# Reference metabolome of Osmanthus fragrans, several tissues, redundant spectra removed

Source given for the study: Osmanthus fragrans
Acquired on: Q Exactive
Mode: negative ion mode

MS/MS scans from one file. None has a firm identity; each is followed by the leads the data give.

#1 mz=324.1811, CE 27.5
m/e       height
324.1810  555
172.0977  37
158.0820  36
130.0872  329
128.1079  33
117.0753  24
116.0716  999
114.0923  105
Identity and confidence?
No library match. Tentative formulas, best first: C17H26NO5- 0.62. Top candidate: [M-H]- of C17H27NO5. Assuming C17H26NO5-: assigned ions: 130.0872 C6H12NO2-, 116.0716 C5H10NO2-, 114.0923 C6H12NO-.

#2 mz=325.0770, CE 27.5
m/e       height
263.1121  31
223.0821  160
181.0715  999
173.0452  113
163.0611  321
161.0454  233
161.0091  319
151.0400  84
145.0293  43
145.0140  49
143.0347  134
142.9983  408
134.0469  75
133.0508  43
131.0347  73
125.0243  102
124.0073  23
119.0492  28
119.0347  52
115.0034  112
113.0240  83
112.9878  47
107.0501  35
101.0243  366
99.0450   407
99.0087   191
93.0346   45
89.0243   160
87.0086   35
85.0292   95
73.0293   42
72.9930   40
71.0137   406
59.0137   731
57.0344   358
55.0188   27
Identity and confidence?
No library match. No formula scored well. By mass alone: 151.0400 C8H7O3-, 125.0243 C6H5O3-, 101.0243 C4H5O3-, 99.0450 C5H7O2-, 99.0087 C4H3O3-, 89.0243 C3H5O3-, 85.0292 C4H5O2-, 71.0137 C3H3O2-, 59.0137 C2H3O2-, 57.0344 C3H5O-. Commonly read as 89.0243 (lactate), though other structures fit.

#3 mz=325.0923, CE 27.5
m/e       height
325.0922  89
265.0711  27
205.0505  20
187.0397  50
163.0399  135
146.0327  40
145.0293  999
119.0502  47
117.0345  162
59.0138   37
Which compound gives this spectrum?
[M-H]- of C15H18O8; a weak lead is O=C(C=Cc1ccc(O)cc1)OC1C(O)OC(CO)C(O)C1O or something close to it. Class: Cinnamic acids and derivatives. Confidence 0.52.
Structure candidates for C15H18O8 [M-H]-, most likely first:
  O=C(C=Cc1ccc(O)cc1)OC1C(O)OC(CO)C(O)C1O (0.22)
  O=C(C=Cc1ccc(O)cc1)OC1C(CO)OC(O)C(O)C1O (0.03)
  not listed (0.75)
Fragment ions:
  117.0345: C8H5O-
  119.0502: C8H7O-
  145.0293: C9H5O2-
  163.0399: C9H7O3-
  187.0397: C11H7O3-
  325.0922: precursor
